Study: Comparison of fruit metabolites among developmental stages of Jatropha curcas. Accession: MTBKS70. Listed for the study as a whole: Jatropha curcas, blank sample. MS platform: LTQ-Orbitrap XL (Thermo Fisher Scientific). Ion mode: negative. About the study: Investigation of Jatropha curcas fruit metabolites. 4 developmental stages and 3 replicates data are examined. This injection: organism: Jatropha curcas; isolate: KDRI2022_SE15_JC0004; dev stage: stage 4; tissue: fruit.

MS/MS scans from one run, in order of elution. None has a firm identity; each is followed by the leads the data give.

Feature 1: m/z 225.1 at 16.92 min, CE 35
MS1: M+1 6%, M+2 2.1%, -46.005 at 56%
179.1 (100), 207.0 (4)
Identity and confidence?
Tentative composition C7H13O8-. A better scan would help confirm this.

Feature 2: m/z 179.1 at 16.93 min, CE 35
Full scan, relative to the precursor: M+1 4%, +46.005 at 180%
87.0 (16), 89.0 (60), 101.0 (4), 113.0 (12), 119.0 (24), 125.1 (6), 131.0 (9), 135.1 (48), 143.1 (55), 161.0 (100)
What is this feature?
Tentative composition C6H11O6-. This ion alone may not settle the call.

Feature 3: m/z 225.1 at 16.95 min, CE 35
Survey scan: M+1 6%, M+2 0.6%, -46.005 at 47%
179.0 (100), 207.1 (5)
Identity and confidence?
Tentative composition C7H13O8-. A better scan would help confirm this.

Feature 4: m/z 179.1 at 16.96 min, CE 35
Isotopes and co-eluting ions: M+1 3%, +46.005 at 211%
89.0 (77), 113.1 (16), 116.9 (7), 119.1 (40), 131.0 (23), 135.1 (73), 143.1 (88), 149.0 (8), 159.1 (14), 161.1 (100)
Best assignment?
Tentative composition C6H11O6-. This ion alone may not settle the call.

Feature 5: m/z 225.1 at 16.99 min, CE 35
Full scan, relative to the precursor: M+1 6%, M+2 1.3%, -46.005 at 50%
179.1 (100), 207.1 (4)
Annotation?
Tentative composition C7H13O8-. A better scan would help confirm this.

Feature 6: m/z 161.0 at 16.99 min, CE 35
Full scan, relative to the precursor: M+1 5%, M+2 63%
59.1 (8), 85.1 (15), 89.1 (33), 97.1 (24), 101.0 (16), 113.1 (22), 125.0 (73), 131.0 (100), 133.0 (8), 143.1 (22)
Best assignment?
Tentative composition C6H3Cl2O-. May be an in-source fragment.

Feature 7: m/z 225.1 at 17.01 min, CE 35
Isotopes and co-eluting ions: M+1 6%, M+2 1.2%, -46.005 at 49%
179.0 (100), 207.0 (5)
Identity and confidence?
Tentative composition C7H13O8-. A better scan would help confirm this.

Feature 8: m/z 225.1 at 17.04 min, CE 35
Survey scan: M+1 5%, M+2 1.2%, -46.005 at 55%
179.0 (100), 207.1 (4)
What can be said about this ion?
Tentative composition C7H13O8-. A better scan would help confirm this.

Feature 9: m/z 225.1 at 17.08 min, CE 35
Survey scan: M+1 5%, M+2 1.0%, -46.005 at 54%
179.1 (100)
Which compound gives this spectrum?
Tentative composition C7H13O8-. A better scan would help confirm this.

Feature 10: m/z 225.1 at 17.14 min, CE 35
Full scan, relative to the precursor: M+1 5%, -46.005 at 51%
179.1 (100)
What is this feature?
Tentative composition C7H13O8-. A better scan would help confirm this.

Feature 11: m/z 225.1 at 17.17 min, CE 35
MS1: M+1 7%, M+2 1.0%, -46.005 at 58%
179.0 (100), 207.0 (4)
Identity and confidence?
Tentative composition C7H13O8-. A better scan would help confirm this.

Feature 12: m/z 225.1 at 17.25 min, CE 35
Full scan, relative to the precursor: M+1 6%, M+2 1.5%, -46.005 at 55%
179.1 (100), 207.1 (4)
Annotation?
Tentative composition C7H13O8-. A better scan would help confirm this.

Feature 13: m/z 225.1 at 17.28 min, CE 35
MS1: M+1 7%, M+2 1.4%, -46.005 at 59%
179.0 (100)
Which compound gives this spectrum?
Tentative composition C7H13O8-. A better scan would help confirm this.

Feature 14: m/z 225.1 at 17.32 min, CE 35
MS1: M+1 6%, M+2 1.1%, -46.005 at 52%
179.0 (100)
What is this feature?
Tentative composition C7H13O8-. A better scan would help confirm this.

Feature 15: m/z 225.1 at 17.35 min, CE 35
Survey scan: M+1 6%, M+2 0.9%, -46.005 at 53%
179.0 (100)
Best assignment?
Tentative composition C7H13O8-. A better scan would help confirm this.

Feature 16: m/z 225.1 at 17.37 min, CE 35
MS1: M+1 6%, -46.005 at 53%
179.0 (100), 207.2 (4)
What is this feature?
Tentative composition C7H13O8-. A better scan would help confirm this.

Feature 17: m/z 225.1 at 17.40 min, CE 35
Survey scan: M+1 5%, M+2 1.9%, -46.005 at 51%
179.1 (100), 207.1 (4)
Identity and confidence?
Tentative composition C7H13O8-. A better scan would help confirm this.

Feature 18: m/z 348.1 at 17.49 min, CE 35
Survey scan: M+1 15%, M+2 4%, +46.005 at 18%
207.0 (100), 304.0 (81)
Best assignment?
Tentatively Ampicillin, CC1(C)SC2C(NC(=O)C(N)c3ccccc3)C(=O)N2C1C(=O)O or a related isomer (C16H19N3O4S, [M-H]-). A better scan would help confirm this.
Chance of each structure for C16H19N3O4S [M-H]-: 0.68 Ampicillin, CC1(C)SC2C(NC(=O)C(N)c3ccccc3)C(=O)N2C1C(=O)O | 0.03 Penicillin T, CC1(C)SC2C(NC(=O)Cc3ccc(N)cc3)C(=O)N2C1C(=O)O | 0.29 none of these

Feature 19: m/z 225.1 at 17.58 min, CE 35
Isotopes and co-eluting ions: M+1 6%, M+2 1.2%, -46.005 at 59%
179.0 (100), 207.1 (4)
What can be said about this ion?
Tentative composition C7H13O8-. A better scan would help confirm this.

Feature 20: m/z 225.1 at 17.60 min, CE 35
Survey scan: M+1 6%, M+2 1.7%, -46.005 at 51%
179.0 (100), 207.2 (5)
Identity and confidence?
Tentative composition C7H13O8-. A better scan would help confirm this.

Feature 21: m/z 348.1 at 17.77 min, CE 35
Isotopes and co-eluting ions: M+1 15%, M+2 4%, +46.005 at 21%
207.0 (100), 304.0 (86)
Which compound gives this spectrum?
Tentatively Ampicillin, CC1(C)SC2C(NC(=O)C(N)c3ccccc3)C(=O)N2C1C(=O)O or a related isomer (C16H19N3O4S, [M-H]-). A better scan would help confirm this.
Chance of each structure for C16H19N3O4S [M-H]-: 0.54 Ampicillin, CC1(C)SC2C(NC(=O)C(N)c3ccccc3)C(=O)N2C1C(=O)O | 0.04 Penicillin T, CC1(C)SC2C(NC(=O)Cc3ccc(N)cc3)C(=O)N2C1C(=O)O | 0.42 none of these

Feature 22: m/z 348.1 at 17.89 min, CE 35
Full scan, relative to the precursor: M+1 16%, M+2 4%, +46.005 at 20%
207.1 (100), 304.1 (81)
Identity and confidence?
Tentatively Ampicillin, CC1(C)SC2C(NC(=O)C(N)c3ccccc3)C(=O)N2C1C(=O)O or a related isomer (C16H19N3O4S, [M-H]-). A better scan would help confirm this.
Chance of each structure for C16H19N3O4S [M-H]-: 0.54 Ampicillin, CC1(C)SC2C(NC(=O)C(N)c3ccccc3)C(=O)N2C1C(=O)O | 0.04 Penicillin T, CC1(C)SC2C(NC(=O)Cc3ccc(N)cc3)C(=O)N2C1C(=O)O | 0.42 none of these

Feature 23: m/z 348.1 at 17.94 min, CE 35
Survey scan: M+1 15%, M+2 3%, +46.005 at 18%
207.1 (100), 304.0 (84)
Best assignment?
Tentatively Ampicillin, CC1(C)SC2C(NC(=O)C(N)c3ccccc3)C(=O)N2C1C(=O)O or a related isomer (C16H19N3O4S, [M-H]-). A better scan would help confirm this.
Chance of each structure for C16H19N3O4S [M-H]-: 0.54 Ampicillin, CC1(C)SC2C(NC(=O)C(N)c3ccccc3)C(=O)N2C1C(=O)O | 0.04 Penicillin T, CC1(C)SC2C(NC(=O)Cc3ccc(N)cc3)C(=O)N2C1C(=O)O | 0.42 none of these

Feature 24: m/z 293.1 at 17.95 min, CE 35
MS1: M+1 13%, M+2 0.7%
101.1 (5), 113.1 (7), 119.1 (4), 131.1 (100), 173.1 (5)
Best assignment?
Composition C12H21O8-; not identified further. A better scan would help confirm this.

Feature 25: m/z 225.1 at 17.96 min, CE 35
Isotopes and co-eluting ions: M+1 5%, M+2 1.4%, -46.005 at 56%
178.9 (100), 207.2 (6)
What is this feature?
Tentative composition C7H13O8-.

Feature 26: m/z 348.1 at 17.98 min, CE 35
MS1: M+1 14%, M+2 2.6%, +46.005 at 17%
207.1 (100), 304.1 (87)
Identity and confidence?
Tentatively Ampicillin, CC1(C)SC2C(NC(=O)C(N)c3ccccc3)C(=O)N2C1C(=O)O or a related isomer (C16H19N3O4S, [M-H]-).
Chance of each structure for C16H19N3O4S [M-H]-: 0.32 Ampicillin, CC1(C)SC2C(NC(=O)C(N)c3ccccc3)C(=O)N2C1C(=O)O | 0.05 Penicillin T, CC1(C)SC2C(NC(=O)Cc3ccc(N)cc3)C(=O)N2C1C(=O)O | 0.63 none of these

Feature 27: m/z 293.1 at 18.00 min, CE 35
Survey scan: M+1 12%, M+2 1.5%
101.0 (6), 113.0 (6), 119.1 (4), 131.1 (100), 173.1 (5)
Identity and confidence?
Composition C12H21O8-; not identified further. A better scan would help confirm this.

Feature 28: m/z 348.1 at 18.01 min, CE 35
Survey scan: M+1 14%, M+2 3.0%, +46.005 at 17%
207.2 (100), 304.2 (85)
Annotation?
Tentative composition C16H18N3O4S-. A better scan would help confirm this.

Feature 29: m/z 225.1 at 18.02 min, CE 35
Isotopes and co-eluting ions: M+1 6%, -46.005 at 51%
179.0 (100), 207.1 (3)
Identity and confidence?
Tentative composition C7H13O8-. A better scan would help confirm this.

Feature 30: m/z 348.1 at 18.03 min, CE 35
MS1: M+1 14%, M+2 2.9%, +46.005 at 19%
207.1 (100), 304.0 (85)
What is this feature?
Tentatively Ampicillin, CC1(C)SC2C(NC(=O)C(N)c3ccccc3)C(=O)N2C1C(=O)O or a related isomer (C16H19N3O4S, [M-H]-). A better scan would help confirm this.
Chance of each structure for C16H19N3O4S [M-H]-: 0.54 Ampicillin, CC1(C)SC2C(NC(=O)C(N)c3ccccc3)C(=O)N2C1C(=O)O | 0.04 Penicillin T, CC1(C)SC2C(NC(=O)Cc3ccc(N)cc3)C(=O)N2C1C(=O)O | 0.42 none of these

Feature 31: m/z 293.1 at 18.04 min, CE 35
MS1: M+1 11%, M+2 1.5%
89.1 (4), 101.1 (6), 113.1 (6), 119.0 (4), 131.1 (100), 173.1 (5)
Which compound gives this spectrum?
Composition C12H21O8-; not identified further. A better scan would help confirm this.

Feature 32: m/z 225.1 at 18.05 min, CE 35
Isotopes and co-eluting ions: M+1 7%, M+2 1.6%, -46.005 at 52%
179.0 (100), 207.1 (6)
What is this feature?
Tentative composition C7H13O8-. A better scan would help confirm this.

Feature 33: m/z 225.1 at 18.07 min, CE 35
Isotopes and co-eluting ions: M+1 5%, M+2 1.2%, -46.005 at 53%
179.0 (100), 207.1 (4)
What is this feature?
Tentative composition C7H13O8-.

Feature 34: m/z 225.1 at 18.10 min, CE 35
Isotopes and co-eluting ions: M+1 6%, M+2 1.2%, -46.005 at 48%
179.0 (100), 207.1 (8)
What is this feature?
Tentative composition C7H13O8-. A better scan would help confirm this.
